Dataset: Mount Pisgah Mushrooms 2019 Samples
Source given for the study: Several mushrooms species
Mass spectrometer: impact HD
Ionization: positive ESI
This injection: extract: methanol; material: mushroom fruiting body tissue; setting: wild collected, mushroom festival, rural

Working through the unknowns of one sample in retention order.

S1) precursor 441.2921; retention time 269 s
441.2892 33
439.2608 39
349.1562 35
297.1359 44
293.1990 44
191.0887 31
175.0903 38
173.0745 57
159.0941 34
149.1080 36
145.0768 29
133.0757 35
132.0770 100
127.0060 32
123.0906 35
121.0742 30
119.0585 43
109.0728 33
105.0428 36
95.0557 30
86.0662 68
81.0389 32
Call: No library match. No formula scored well. Low-mass fragments fit 133.0757 C8H9N2+.

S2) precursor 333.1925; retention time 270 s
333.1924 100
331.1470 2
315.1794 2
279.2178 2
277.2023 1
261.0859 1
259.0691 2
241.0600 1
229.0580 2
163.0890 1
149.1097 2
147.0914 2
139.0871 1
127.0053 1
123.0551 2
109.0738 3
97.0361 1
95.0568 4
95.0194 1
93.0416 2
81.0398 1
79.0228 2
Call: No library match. No formula scored well. Low-mass fragments fit 147.0914 C9H11N2+, 139.0871 C7H11N2O+.

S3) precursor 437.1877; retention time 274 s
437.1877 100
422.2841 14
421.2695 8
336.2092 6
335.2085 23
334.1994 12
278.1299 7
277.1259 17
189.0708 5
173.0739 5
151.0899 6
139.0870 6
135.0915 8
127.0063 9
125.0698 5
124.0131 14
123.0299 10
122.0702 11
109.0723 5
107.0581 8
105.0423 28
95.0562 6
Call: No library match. No formula scored well. Low-mass fragments fit 139.0870 C7H11N2O+, 135.0915 C8H11N2+.

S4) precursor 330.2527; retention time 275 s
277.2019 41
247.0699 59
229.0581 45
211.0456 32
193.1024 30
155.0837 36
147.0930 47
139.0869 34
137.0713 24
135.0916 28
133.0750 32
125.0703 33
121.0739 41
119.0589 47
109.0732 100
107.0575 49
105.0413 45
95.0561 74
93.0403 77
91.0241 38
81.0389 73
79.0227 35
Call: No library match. No formula scored well. Low-mass fragments fit 139.0869 C7H11N2O+, 137.0713 C7H9N2O+, 135.0916 C8H11N2+.

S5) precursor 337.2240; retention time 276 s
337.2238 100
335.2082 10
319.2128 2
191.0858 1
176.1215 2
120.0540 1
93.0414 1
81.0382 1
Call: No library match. Ranked ion formulas (unconfirmed): C16H33O7+ (score 0.72, explains 51%); C17H29N4O3+ (score 0.23, explains 60%). If right, neutral C16H32O7, [M+H]+. Losses from the precursor: H2O to 319.2128.

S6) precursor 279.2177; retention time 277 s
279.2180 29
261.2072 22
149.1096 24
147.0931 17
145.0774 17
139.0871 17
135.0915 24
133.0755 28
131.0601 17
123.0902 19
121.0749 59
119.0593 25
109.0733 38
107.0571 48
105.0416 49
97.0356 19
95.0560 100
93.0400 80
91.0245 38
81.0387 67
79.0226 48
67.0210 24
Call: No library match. No formula scored well. Losses from the precursor: H2O to 261.2072. Low-mass fragments fit 139.0871 C7H11N2O+, 135.0915 C8H11N2+, 133.0755 C8H9N2+.

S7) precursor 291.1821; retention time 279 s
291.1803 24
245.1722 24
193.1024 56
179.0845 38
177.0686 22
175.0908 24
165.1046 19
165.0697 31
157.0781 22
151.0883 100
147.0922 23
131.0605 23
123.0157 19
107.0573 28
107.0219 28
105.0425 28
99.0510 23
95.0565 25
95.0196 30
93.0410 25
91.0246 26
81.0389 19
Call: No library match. No formula scored well. Low-mass fragments fit 131.0605 C8H7N2+.

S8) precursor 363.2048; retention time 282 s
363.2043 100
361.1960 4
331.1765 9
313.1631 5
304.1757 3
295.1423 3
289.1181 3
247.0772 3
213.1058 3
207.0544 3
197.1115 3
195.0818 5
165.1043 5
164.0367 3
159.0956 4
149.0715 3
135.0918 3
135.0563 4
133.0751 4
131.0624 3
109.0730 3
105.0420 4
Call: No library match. No formula scored well. Losses from the precursor: CH4O to 331.1765, C5H8 to 295.1423. Low-mass fragments fit 135.0918 C8H11N2+.

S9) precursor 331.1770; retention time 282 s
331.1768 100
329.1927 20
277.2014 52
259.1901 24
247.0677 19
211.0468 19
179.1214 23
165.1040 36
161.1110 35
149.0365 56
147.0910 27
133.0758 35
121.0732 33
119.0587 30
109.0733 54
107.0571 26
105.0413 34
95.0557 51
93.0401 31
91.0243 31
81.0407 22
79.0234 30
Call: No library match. No formula scored well. Low-mass fragments fit 147.0910 C9H11N2+, 133.0758 C8H9N2+.

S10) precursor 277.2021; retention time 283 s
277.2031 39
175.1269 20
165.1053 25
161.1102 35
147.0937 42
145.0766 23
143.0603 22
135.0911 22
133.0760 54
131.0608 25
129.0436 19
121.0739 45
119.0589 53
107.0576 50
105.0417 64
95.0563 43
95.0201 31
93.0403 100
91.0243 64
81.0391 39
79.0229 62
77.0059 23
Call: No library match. No formula scored well. Low-mass fragments fit 135.0911 C8H11N2+, 133.0760 C8H9N2+, 131.0608 C8H7N2+.

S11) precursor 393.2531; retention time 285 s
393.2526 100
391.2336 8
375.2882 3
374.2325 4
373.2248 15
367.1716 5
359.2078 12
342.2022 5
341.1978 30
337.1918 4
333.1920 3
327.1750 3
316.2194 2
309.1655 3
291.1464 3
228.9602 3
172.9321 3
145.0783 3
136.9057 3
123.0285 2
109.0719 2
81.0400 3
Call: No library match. No formula scored well.

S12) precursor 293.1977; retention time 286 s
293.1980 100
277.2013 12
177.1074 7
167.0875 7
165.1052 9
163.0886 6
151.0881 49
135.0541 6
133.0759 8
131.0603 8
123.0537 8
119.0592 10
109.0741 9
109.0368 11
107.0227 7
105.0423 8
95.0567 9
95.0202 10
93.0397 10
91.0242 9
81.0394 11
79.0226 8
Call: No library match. No formula scored well. Low-mass fragments fit 133.0759 C8H9N2+, 131.0603 C8H7N2+.

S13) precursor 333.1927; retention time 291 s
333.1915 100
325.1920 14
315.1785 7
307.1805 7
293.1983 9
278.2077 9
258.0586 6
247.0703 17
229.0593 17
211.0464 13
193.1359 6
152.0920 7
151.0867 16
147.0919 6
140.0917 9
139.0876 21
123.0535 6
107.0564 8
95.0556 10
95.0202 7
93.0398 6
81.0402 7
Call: Ion formula probably C17H25N4O3+. This scan alone may not settle the call.

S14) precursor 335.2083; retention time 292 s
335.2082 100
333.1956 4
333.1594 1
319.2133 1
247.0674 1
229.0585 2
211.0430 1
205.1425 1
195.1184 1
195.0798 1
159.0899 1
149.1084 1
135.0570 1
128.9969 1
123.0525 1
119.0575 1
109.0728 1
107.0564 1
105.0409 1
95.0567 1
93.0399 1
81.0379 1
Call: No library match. No formula scored well.

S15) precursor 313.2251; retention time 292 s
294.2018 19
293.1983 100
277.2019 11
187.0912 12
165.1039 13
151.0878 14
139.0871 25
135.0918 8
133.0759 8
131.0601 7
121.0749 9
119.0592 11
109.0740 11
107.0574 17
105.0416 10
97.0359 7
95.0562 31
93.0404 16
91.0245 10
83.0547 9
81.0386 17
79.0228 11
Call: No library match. No formula scored well. Low-mass fragments fit 139.0871 C7H11N2O+, 135.0918 C8H11N2+, 133.0759 C8H9N2+.

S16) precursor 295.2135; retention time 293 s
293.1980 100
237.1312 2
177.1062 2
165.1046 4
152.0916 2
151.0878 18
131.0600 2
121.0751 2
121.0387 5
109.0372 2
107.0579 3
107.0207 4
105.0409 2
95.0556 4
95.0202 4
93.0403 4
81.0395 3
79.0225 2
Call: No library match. Ranked ion formulas (unconfirmed): C15H27N4O2+ (score 0.12, explains 29%).

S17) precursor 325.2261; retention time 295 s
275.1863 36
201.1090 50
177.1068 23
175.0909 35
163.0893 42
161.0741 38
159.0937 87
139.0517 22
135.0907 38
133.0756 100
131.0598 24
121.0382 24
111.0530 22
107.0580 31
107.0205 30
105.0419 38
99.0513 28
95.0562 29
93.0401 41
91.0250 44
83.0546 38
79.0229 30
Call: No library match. No formula scored well. Low-mass fragments fit 133.0756 C8H9N2+, 131.0598 C8H7N2+.

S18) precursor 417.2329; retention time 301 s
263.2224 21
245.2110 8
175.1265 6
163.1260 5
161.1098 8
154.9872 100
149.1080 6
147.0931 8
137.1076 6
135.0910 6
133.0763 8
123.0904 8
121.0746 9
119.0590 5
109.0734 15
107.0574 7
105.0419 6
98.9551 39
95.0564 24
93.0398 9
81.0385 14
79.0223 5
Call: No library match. No formula scored well. Low-mass fragments fit 137.1076 C8H13N2+, 135.0910 C8H11N2+, 133.0763 C8H9N2+.

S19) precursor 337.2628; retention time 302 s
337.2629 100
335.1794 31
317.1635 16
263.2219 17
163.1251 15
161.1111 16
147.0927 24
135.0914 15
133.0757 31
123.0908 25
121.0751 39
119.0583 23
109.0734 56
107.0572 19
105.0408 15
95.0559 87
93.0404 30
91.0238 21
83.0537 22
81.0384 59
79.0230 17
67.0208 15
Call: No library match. No formula scored well. Low-mass fragments fit 135.0914 C8H11N2+, 133.0757 C8H9N2+, 121.0751 C7H9N2+.

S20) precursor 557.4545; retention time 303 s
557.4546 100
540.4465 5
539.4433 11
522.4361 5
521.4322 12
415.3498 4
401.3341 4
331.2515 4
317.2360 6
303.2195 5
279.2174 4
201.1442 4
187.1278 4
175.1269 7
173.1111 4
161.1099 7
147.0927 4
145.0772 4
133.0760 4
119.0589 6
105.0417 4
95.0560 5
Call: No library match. No formula scored well. Losses from the precursor: H2O to 539.4433, 2 H2O to 521.4322. Low-mass fragments fit 133.0760 C8H9N2+.

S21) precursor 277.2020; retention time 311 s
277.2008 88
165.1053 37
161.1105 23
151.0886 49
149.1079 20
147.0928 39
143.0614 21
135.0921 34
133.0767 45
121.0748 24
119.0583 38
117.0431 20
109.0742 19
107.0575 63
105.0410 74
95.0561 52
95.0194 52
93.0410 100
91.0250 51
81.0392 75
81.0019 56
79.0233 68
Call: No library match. No formula scored well. Low-mass fragments fit 135.0921 C8H11N2+.

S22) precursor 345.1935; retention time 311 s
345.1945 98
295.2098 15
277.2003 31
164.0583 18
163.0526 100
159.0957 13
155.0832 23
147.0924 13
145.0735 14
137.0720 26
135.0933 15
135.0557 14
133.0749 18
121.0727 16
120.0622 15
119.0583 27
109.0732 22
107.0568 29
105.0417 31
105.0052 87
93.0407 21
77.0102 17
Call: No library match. No formula scored well.
